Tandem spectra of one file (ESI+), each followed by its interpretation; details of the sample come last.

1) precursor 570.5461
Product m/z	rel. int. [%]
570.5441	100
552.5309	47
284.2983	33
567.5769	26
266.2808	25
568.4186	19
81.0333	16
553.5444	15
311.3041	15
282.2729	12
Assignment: Ion C35H72NO4+, likely [M+H]+ of C35H71NO4; structure open. Elutes at 578 s.

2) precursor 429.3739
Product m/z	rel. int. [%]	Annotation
429.3718	100	precursor
165.0903	55	C10H13O2+
427.3043	13
205.1243	12
163.1109	8	C11H15O+
177.0910	6	C11H13O2+
137.0952	5	C9H13O+
219.1359	5
191.1081	4
164.1136	4
Assignment: Composition C29H49O2+; not identified further. A better scan would help confirm this. Elutes at 584 s.

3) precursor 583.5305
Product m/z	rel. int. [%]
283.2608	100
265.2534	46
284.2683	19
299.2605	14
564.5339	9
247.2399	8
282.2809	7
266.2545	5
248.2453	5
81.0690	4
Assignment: Composition C36H71O5+; not identified further. A better scan would help confirm this. Elutes at 578 s.

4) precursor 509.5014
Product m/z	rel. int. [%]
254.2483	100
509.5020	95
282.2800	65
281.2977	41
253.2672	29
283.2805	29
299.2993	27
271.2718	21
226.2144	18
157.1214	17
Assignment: Tentatively N-[2-(tetradecanoylamino)ethyl]hexadecanamide, CCCCCCCCCCCCCCCC(=O)NCCNC(=O)CCCCCCCCCCCCC or a related isomer (C32H64N2O2, [M+H]+). Elutes at 586 s.

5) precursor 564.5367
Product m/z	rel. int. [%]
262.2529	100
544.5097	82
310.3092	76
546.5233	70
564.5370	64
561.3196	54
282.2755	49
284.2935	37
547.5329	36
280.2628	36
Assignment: Mass differences fit H2O to 546.5233. Formula candidates: C36H70NO3+ (54% of fragment height). If right, neutral C36H69NO3, [M+H]+. If C36H70NO3+: main product ions: 546.5233 C36H68NO2+, 310.3092 C20H40NO+, 284.2935 C18H38NO+, 280.2628 C18H34NO+, 262.2529 C18H32N+. Elutes at 585 s.

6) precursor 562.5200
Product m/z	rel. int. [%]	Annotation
544.5077	100	C36H66NO2+ (loss of H2O)
262.2531	77	C18H32N+
545.5112	38
559.3762	32
280.2632	24	C18H34NO+
560.3787	22
165.0895	21
310.3106	14	C20H40NO+
282.2782	13	C18H36NO+
546.5258	13
Assignment: Ion C36H68NO3+, likely [M+H]+ of C36H67NO3; structure open. Likely class: Sphingolipids. Elutes at 582 s.

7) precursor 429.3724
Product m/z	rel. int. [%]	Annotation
429.3726	100	precursor
165.0907	42	C10H13O2+
177.0907	7	C11H13O2+
205.1224	6	C13H17O2+
166.0930	6
149.0961	6	C10H13O+
163.1100	5
164.0832	5	C10H12O2+•
427.3000	4
219.1389	3
Assignment: Ion C29H49O2+, likely [M+H]+ of C29H48O2; structure open. Likely class: Prenol lipids. Elutes at 585 s.
Candidates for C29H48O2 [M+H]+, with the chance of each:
0.30 C=C(C)CCCC(C)CCCC(C)CCCC1(C)CCc2c(C)c(O)c(C)c(C)c2O1
0.03 C=C(C)C(CCC(C)CCCC(C)C)CCC1(C)CCc2c(C)c(O)c(C)c(C)c2O1
0.67 other

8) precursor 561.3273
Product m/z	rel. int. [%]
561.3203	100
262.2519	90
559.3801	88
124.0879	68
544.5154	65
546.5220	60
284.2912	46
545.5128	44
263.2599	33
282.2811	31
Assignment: Unassigned. Elutes at 585 s.

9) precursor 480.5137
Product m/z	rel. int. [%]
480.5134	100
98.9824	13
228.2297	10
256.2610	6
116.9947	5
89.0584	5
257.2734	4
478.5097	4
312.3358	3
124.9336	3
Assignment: Tentative composition C32H66NO+. A better scan would help confirm this. Elutes at 575 s.

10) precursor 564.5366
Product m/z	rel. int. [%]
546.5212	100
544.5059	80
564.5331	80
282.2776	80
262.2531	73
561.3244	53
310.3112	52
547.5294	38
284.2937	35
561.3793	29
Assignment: Composition C36H70NO3+; not identified further. A better scan would help confirm this. Elutes at 585 s.

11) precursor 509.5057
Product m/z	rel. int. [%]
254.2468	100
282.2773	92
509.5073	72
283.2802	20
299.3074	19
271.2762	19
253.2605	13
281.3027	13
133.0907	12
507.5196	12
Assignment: Formula candidates: C32H65N2O2+ (39% of fragment height). Elutes at 585 s.

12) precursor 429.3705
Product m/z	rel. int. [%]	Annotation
429.3718	100	precursor
165.0908	45	C10H13O2+
427.3000	30
177.0900	15	C11H13O2+
163.1127	10
166.0915	6
191.1089	5
205.1227	4
257.1855	4
81.0691	4	C6H9+
Assignment: Composition C29H49O2+; not identified further. A better scan would help confirm this. Elutes at 584 s.

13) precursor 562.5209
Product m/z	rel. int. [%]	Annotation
544.5065	100	C36H66NO2+ (loss of H2O)
262.2517	81	C18H32N+
545.5102	44
559.3815	25
282.2789	17	C18H36NO+
310.3111	16
546.5201	16
280.2636	12	C18H34NO+
165.0905	12	C10H13O2+
263.2530	10
Assignment: Ion C36H68NO3+, likely [M+H]+ of C36H67NO3; structure open. A better scan would help confirm this. Elutes at 581 s.

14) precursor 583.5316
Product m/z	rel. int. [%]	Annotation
283.2627	100	C18H35O2+
265.2534	44
284.2666	20
299.2583	16	C18H35O3+
247.2411	12	C18H31+
135.1143	9
266.2566	9
213.1833	8	C13H25O2+
564.5349	7
558.0197	7
Assignment: Composition C36H71O5+; not identified further. A better scan would help confirm this. Elutes at 577 s.

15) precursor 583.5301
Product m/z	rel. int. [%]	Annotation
283.2621	100	C18H35O2+
265.2543	33
284.2644	25
299.2578	22	C18H35O3+
247.2435	17
266.2574	7
97.1012	7	C7H13+
185.1564	6
558.0137	5
529.5012	5
Assignment: Ion C36H71O5+, likely [M+H]+ of C36H70O5; structure open. Likely class: Fatty Acyls. A better scan would help confirm this. Elutes at 576 s.
Candidates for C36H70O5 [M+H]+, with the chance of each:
0.24 12-(7-hydroxyoctadecanoyloxy)octadecanoic acid, CCCCCCCCCCCC(O)CCCCCC(=O)OC(CCCCCC)CCCCCCCCCCC(=O)O
0.14 12-(12-hydroxyoctadecanoyloxy)octadecanoic acid, CCCCCCC(O)CCCCCCCCCCC(=O)OC(CCCCCC)CCCCCCCCCCC(=O)O
0.03 4-(12-hydroxyoctadecanoyloxy)octadecanoic acid, CCCCCCCCCCCCCCC(CCC(=O)O)OC(=O)CCCCCCCCCCC(O)CCCCCC
0.59 other

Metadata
Organism or sample type: Homo sapiens
Instrument: maXis
Study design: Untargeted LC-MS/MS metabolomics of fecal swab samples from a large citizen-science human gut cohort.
Clinical group: unhealthy (not otherwise specified)
Extract: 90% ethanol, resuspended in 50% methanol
Material: feces
Dataset: AmericanGut3K dataset
Accession: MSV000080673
